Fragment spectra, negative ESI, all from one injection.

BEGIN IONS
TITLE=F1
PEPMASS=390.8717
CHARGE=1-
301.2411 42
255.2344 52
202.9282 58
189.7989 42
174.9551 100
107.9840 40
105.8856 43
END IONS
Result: Likely inorganic or metal-containing ion. Eluted at 0.7 min. Collision energy 25.

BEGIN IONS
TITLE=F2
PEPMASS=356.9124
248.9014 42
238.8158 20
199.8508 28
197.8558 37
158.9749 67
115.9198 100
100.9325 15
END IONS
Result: Likely inorganic or metal-containing ion. Eluted at 0.8 min. Collision energy 25.

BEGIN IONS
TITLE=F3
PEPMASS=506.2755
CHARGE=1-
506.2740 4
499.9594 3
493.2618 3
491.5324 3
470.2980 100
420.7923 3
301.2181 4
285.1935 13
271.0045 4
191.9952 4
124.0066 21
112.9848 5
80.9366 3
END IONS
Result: C22H41ClN5O6-; most likely C22H41N5O6 as [M+Cl]-. No structure assigned. Another ion of the same compound would help confirm this. Eluted at 1.0 min. Collision energy 25.
Assigned peaks: 285.1935: C13H25N4O3-; 470.2980: C22H40N5O6- (HCl lost); 506.2740: precursor

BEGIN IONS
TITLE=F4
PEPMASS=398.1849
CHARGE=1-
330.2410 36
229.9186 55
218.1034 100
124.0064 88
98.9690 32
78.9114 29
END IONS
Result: Ion formula probably C19H29ClN3O4-. Another ion of the same compound would help confirm this. Much of the strong signal is not assigned to this ion. Eluted at 1.1 min. Collision energy 25.

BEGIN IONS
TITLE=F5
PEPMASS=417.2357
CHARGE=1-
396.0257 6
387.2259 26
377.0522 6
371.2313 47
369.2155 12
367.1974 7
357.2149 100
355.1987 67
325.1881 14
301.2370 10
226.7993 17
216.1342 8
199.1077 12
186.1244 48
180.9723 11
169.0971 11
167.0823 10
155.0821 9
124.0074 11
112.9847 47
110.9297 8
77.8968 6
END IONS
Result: Ion formula probably C18H33N4O7-. Eluted at 1.1 min. Collision energy 25.
Assigned peaks: 155.0821: C7H11N2O2-; 167.0823: C8H11N2O2-; 169.0971: C8H13N2O2-; 186.1244: C8H16N3O2-; 199.1077: C9H15N2O3-; 325.1881: C15H25N4O4- (C3H8O3 lost); 355.1987: C16H27N4O5- (C2H6O2 lost); 357.2149: C16H29N4O5- (C2H4O2 lost); 367.1974: C17H27N4O5- (CH6O2 lost)

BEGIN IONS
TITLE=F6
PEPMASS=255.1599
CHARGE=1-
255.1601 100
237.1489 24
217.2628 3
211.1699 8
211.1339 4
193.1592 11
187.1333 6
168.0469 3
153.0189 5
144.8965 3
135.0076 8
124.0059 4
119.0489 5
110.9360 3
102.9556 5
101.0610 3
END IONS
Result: Ion formula probably C14H23O4-. Eluted at 1.2 min. Collision energy 25.
Assigned peaks: 101.0610: C5H9O2- (C9H14O2 lost); 187.1333: C10H19O3- (C4H4O lost); 193.1592: C13H21O- (CH2O3 lost); 211.1339: C12H19O3- (C2H4O lost); 211.1699: C13H23O2- (CO2 lost); 237.1489: C14H21O3- (H2O lost); 255.1601: precursor

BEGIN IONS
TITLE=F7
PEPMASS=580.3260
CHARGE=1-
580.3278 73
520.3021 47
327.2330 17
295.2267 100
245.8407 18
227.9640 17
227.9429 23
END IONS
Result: Ion formula probably C27H51NO10P-. Eluted at 1.4 min. Collision energy 25.
Assigned peaks: 295.2267: C18H31O3-; 580.3278: precursor

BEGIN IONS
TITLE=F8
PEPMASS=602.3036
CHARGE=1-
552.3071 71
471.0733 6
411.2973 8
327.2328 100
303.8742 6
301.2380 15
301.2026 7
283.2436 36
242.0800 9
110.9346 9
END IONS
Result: A weak lead: LPC 22:6, C30H50NO7P, [M+Cl]-. Eluted at 1.5 min. Collision energy 25.
Assigned peaks: 283.2436: C21H31-; 301.2380: C17H33O4-; 327.2328: C22H31O2-

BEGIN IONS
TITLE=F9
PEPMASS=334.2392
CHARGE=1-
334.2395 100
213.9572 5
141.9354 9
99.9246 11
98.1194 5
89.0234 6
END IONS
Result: Ion formula probably C20H32NO3-. Eluted at 1.8 min. Collision energy 25.

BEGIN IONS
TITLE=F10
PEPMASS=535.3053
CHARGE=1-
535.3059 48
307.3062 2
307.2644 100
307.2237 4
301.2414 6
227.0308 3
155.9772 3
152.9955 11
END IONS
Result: A weak lead: LPG 20:2, C26H49O9P, [M-H]-. Eluted at 1.9 min. Collision energy 25.
Assigned peaks: 152.9955: C3H6O5P-; 307.2644: C20H35O2-; 535.3059: precursor

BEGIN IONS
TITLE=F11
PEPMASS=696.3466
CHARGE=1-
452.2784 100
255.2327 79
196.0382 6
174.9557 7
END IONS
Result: Ranked ion formulas (unconfirmed): C39H49F3N3O3S-, score 0.31. Eluted at 2.1 min. Collision energy 25.

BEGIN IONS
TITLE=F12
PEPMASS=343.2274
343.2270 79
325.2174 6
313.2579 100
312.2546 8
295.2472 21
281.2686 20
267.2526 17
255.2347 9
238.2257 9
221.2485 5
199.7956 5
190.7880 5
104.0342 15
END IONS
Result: Ion formula probably C22H31O3-. A better scan would help confirm this. Eluted at 2.1 min. Collision energy 25.

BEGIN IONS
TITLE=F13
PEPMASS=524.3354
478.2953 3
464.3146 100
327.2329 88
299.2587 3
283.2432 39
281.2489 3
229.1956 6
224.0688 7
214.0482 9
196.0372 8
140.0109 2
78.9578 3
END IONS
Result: Ranked ion formulas (unconfirmed): C25H51NO8P-, score 0.70. Under C25H51NO8P-: main product ions: 464.3146 C23H47NO6P-, 327.2329 C22H31O2-, 283.2432 C21H31-, 229.1956 C17H25-, 224.0688 C7H15NO5P-, 214.0482 C5H13NO6P-, 196.0372 C5H11NO5P-. Losses from the precursor: C2H4O2 to 464.3146. The spectrum may be mixed. Eluted at 2.3 min. Collision energy 25.

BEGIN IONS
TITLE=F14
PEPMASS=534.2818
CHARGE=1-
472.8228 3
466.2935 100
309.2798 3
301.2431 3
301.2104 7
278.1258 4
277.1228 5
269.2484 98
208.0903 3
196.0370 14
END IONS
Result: Ion formula probably C23H46NNaO9P-. Another ion of the same compound would help confirm this. Eluted at 2.5 min. Collision energy 25.
Assigned peaks: 269.2484: C17H33O2-; 277.1228: C19H17O2-; 466.2935: C22H45NO7P- (CHNaO2 lost)

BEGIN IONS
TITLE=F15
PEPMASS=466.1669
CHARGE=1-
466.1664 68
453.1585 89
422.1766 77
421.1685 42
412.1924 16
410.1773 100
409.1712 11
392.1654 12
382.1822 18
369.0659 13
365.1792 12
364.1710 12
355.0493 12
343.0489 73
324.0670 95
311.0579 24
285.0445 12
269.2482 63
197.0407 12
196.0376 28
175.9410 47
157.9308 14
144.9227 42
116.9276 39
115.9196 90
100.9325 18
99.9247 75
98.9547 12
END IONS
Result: Losses from the precursor: CO2 to 422.1766, C2H2O3 to 392.1654. Eluted at 3.3 min. Collision energy 25.

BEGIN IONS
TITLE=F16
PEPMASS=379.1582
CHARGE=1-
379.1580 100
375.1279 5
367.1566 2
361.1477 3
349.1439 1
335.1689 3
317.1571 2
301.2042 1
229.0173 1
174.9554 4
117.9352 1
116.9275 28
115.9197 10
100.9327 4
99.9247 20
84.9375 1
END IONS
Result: Losses from the precursor: H2O to 361.1477, CO2 to 335.1689. Eluted at 3.4 min. Collision energy 25.

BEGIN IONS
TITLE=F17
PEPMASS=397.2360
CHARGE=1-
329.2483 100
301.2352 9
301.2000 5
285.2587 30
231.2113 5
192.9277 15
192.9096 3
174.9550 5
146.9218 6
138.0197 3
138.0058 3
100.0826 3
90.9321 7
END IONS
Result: A weak lead: FA 22:5, C22H34O2, [M-H+HCOONa]-. Another ion of the same compound would help confirm this. Eluted at 3.5 min. Collision energy 25.
Assigned peaks: 231.2113: C17H27- (C6H7NaO4 lost); 285.2587: C21H33- (C2HNaO4 lost); 329.2483: C22H33O2- (CHNaO2 lost)

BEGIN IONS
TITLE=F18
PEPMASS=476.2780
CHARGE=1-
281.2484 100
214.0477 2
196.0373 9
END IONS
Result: Likely the lipid LPE 18:2 (C23H44NO7P, [M-H]-). Eluted at 4.4 min. Collision energy 25.
Assigned peaks: 196.0373: C5H11NO5P-; 281.2484: C18H33O2- (C5H10NO5P lost)

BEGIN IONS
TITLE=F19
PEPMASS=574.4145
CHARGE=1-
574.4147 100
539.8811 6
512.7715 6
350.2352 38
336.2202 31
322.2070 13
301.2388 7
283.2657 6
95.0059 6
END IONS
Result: Ion formula probably C31H60NO6S-. Eluted at 4.5 min. Collision energy 25.

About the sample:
Mass spectrometer: Thermo Q Exactive Plus Orbitrap
Method: negative mode, reversed phase C18
Run type: pooled QC
Sample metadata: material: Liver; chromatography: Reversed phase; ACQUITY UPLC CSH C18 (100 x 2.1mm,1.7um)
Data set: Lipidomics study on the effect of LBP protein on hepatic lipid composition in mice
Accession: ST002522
